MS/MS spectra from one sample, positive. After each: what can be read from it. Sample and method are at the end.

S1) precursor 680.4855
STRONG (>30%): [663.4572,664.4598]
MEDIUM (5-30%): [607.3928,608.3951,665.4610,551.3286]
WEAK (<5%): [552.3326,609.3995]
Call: Losses from the precursor: NH3 to 663.4572. Ranked ion formulas (unconfirmed): C49H62NO+ (score 0.15, explains 83%). RT 19.3 min.

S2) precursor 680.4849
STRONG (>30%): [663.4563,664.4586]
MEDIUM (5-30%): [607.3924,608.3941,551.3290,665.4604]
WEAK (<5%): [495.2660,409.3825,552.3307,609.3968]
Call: [M+NH4]+ of C42H63O4P; best candidate, uncertain: Tris(2,4-di-tert-butylphenyl)phosphate, CC(C)(C)c1ccc(OP(=O)(Oc2ccc(C(C)(C)C)cc2C(C)(C)C)Oc2ccc(C(C)(C)C)cc2C(C)(C)C)c(C(C)(C)C)c1. This scan alone may not settle the call. RT 19.4 min.
Fragment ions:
  495.2660 C30H40O4P+
  551.3290 C34H48O4P+
  607.3924 C38H56O4P+ loss of C4H11N
  663.4563 C42H64O4P+ loss of NH3
Structure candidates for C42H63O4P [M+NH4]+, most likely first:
  62% Tris(2,4-di-tert-butylphenyl)phosphate, CC(C)(C)c1ccc(OP(=O)(Oc2ccc(C(C)(C)C)cc2C(C)(C)C)Oc2ccc(C(C)(C)C)cc2C(C)(C)C)c(C(C)(C)C)c1
  38% not listed

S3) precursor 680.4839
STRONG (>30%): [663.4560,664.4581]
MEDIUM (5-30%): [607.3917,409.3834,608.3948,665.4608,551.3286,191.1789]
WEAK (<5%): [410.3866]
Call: [M+NH4]+ of C42H63O4P; best candidate, uncertain: Tris(2,4-di-tert-butylphenyl)phosphate, CC(C)(C)c1ccc(OP(=O)(Oc2ccc(C(C)(C)C)cc2C(C)(C)C)Oc2ccc(C(C)(C)C)cc2C(C)(C)C)c(C(C)(C)C)c1. This scan alone may not settle the call. RT 19.4 min.
Fragment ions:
  409.3834 C30H49+
  551.3286 C34H48O4P+
  607.3917 C38H56O4P+ loss of C4H11N
  663.4560 C42H64O4P+ loss of NH3
Structure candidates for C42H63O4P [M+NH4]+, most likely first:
  65% Tris(2,4-di-tert-butylphenyl)phosphate, CC(C)(C)c1ccc(OP(=O)(Oc2ccc(C(C)(C)C)cc2C(C)(C)C)Oc2ccc(C(C)(C)C)cc2C(C)(C)C)c(C(C)(C)C)c1
  35% not listed

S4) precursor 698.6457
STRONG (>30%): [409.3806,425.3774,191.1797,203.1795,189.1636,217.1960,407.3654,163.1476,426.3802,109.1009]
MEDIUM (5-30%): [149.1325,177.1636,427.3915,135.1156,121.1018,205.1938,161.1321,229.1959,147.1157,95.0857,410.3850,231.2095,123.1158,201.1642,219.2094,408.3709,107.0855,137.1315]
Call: Likely formula C46H80O3 ([M+NH4]+, ion C46H84NO3+). RT 19.4 min.
Fragment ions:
  95.0857 C7H11+
  107.0855 C8H11+
  109.1009 C8H13+
  147.1157 C11H15+
  161.1321 C12H17+
  177.1636 C13H21+
  189.1636 C14H21+
  201.1642 C15H21+
  203.1795 C15H23+
  205.1938 C15H25+
  217.1960 C16H25+
  219.2094 C16H27+
  229.1959 C17H25+
  231.2095 C17H27+
  409.3806 C30H49+
  425.3774 C30H49O+
  427.3915 C30H51O+
Structure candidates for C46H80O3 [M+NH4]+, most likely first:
  8% C=C(C)C1CCC2(C)CCC3(C)C(CCC4C5(C)C(OC(=O)CCCCCCCCCCCCCCC)CC(O)C(C)(C)C5CCC43C)C12
  4% C=C(C)C1CCC2(C)C(OC(=O)CCCCCCCCCCCCCCC)CC3(C)C(CCC4C5(C)CCC(O)C(C)(C)C5CCC43C)C12
  88% not listed

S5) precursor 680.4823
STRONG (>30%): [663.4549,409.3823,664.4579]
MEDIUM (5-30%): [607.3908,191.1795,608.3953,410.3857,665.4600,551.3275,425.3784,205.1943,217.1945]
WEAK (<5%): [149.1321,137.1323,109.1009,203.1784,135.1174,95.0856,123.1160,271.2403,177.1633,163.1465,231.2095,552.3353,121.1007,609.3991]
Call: [M+NH4]+ of C42H63O4P; best candidate, uncertain: Tris(2,4-di-tert-butylphenyl)phosphate, CC(C)(C)c1ccc(OP(=O)(Oc2ccc(C(C)(C)C)cc2C(C)(C)C)Oc2ccc(C(C)(C)C)cc2C(C)(C)C)c(C(C)(C)C)c1. This scan alone may not settle the call. RT 19.4 min.
Fragment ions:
  109.1009 C8H13+
  205.1943 C15H25+
  217.1945 C16H25+
  409.3823 C30H49+
  425.3784 C30H49O+
  551.3275 C34H48O4P+
  607.3908 C38H56O4P+ loss of C4H11N
  663.4549 C42H64O4P+ loss of NH3
Structure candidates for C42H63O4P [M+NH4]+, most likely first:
  64% Tris(2,4-di-tert-butylphenyl)phosphate, CC(C)(C)c1ccc(OP(=O)(Oc2ccc(C(C)(C)C)cc2C(C)(C)C)Oc2ccc(C(C)(C)C)cc2C(C)(C)C)c(C(C)(C)C)c1
  36% not listed

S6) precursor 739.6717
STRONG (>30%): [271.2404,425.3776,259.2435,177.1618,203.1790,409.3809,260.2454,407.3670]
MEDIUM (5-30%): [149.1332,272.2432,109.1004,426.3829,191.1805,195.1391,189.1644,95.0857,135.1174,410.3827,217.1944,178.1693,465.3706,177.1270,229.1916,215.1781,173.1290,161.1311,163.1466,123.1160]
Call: Best ion formula, uncertain: C48H87N2O3+. Another ion of the same compound would help confirm this. RT 19.4 min.
Fragment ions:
  95.0857 C7H11+
  109.1004 C8H13+
  173.1290 C8H17N2O2+
  177.1270 C12H17O+
  189.1644 C14H21+
  203.1790 C15H23+
  215.1781 C16H23+
  217.1944 C16H25+
  229.1916 C12H25N2O2+
  271.2404 C20H31+
  407.3670 C30H47+
  409.3809 C30H49+
  425.3776 C30H49O+

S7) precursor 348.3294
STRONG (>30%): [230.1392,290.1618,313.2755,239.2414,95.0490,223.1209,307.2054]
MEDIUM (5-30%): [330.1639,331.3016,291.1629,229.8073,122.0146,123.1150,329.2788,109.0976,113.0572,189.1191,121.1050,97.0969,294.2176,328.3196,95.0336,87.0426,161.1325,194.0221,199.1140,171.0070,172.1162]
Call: Losses from the precursor: NH3 to 331.3016. RT 19.4 min.

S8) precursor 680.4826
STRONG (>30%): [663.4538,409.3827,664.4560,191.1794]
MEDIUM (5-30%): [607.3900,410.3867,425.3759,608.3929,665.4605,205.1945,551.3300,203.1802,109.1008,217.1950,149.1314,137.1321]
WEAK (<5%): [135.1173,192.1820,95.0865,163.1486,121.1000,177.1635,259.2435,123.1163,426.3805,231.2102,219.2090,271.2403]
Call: [M+NH4]+ of C42H63O4P; best candidate, uncertain: Tris(2,4-di-tert-butylphenyl)phosphate, CC(C)(C)c1ccc(OP(=O)(Oc2ccc(C(C)(C)C)cc2C(C)(C)C)Oc2ccc(C(C)(C)C)cc2C(C)(C)C)c(C(C)(C)C)c1. This scan alone may not settle the call. RT 19.4 min.
Fragment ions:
  109.1008 C8H13+
  203.1802 C15H23+
  205.1945 C15H25+
  217.1950 C16H25+
  409.3827 C30H49+
  425.3759 C30H49O+
  551.3300 C34H48O4P+
  607.3900 C38H56O4P+ loss of C4H11N
  663.4538 C42H64O4P+ loss of NH3
Structure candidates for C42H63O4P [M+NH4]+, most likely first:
  69% Tris(2,4-di-tert-butylphenyl)phosphate, CC(C)(C)c1ccc(OP(=O)(Oc2ccc(C(C)(C)C)cc2C(C)(C)C)Oc2ccc(C(C)(C)C)cc2C(C)(C)C)c(C(C)(C)C)c1
  31% not listed

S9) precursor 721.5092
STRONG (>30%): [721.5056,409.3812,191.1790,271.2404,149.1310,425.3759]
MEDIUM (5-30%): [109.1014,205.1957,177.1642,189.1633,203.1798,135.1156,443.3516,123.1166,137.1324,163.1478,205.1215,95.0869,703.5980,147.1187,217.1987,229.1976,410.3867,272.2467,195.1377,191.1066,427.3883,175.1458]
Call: Low-mass fragments fit 109.1014 C8H13+. RT 19.5 min.

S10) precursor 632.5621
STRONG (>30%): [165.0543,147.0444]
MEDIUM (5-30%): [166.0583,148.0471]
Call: Likely formula C40H70O4 ([M+NH4]+, ion C40H74NO4+). RT 19.5 min.
Fragment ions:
  147.0444 C9H7O2+
  165.0543 C9H9O3+
Structure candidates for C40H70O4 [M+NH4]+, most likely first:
  13% O=C(C=Cc1ccc(O)cc1)OCCCCCCCCCCCCCCCCCCCCCCCCCCCCCCCO (in silico)
  87% not listed

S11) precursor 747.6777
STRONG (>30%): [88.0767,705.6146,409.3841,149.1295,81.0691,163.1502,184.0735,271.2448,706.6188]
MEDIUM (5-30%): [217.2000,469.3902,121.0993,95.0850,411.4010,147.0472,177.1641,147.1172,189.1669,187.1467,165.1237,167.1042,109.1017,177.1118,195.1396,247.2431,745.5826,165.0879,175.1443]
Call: Low-mass fragments fit 147.1172 C11H15+, 109.1017 C8H13+, 95.0850 C7H11+, 81.0691 C6H9+. RT 19.5 min.

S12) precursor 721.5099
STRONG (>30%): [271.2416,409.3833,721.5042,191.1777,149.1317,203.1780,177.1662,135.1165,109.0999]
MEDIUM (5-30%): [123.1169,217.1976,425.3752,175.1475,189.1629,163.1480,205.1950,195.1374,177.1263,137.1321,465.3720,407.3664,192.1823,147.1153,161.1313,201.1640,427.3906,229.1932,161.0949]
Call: Low-mass fragments fit 161.1313 C12H17+. RT 19.5 min.

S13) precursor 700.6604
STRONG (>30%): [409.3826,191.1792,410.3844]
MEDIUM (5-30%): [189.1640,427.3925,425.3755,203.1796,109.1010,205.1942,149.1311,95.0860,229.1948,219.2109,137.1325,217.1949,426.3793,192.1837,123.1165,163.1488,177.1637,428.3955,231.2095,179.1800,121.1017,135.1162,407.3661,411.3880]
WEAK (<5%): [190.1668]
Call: Best ion formula, uncertain: C46H86NO3+. Another ion of the same compound would help confirm this. RT 19.5 min.
Fragment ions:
  95.0860 C7H11+
  109.1010 C8H13+
  177.1637 C13H21+
  179.1800 C13H23+
  189.1640 C14H21+
  203.1796 C15H23+
  205.1942 C15H25+
  217.1949 C16H25+
  219.2109 C16H27+
  229.1948 C17H25+
  231.2095 C17H27+
  427.3925 C30H51O+

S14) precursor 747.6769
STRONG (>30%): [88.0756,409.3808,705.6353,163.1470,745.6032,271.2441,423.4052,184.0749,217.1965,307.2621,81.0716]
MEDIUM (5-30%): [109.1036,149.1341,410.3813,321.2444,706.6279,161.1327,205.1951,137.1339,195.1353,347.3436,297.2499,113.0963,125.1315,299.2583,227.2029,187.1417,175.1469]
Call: Low-mass fragments fit 161.1327 C12H17+, 125.1315 C9H17+, 113.0963 C7H13O+, 88.0756 C4H10NO+. RT 19.6 min.

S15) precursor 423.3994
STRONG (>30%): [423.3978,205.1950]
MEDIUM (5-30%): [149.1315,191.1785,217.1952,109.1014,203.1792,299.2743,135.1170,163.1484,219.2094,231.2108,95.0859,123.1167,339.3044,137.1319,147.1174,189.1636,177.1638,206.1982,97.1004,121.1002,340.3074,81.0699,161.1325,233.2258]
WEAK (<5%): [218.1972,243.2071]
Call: Best ion formula, uncertain: C31H51+. RT 19.6 min.
Fragment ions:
  81.0699 C6H9+
  95.0859 C7H11+
  97.1004 C7H13+
  109.1014 C8H13+
  147.1174 C11H15+
  161.1325 C12H17+
  177.1638 C13H21+
  189.1636 C14H21+
  203.1792 C15H23+
  205.1950 C15H25+
  217.1952 C16H25+
  219.2094 C16H27+
  231.2108 C17H27+
  233.2258 C17H29+
  299.2743 C22H35+
  339.3044 C25H39+ loss of C6H12
  423.3978 C31H51+ (precursor)

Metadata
Source given for the study: eudicotyledons
MS platform: Maxis II q-TOF
Preparation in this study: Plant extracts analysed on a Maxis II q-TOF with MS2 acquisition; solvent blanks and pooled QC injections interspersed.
Dataset: Various plant parts
